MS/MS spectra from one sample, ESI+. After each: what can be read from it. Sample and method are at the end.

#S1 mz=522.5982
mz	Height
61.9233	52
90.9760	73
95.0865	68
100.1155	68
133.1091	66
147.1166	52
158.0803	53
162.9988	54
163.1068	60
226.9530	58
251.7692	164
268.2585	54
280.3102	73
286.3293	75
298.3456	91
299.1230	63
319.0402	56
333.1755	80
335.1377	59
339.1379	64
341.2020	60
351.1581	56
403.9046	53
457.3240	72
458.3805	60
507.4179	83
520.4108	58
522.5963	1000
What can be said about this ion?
Best ion formula, uncertain: C36H76N+. Elutes at 824 s.

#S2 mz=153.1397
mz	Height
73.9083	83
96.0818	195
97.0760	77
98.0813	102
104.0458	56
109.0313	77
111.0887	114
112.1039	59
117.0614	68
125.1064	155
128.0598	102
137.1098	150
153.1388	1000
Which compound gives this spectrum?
Composition C9H17N2+; not identified further. Elutes at 829 s.

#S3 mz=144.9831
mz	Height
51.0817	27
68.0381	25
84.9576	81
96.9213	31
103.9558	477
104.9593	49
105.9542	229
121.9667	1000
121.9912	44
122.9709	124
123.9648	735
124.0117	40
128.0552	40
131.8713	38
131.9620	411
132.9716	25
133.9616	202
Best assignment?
Likely inorganic or metal-containing ion. Estimated probability 0.80. Elutes at 831 s.

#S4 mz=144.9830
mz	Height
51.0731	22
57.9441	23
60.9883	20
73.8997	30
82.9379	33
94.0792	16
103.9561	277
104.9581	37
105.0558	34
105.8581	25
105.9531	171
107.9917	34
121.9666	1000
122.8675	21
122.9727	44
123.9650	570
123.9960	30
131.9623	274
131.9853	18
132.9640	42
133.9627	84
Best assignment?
Likely inorganic or metal-containing ion. Estimated probability 0.80. Elutes at 832 s.

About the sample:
MS platform: maXis
Study design: Untargeted LC-MS metabolomics of human breast milk samples to detect maternal drugs and dietary compounds in milk. The runs are milk samples from mothers plus blanks; there is no experimental group design.
Sample: method: RPLC positive mode, maXis impact HD; run type: blank
Title: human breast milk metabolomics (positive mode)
Keywords: breast milk, prenatal, drugs
MassIVE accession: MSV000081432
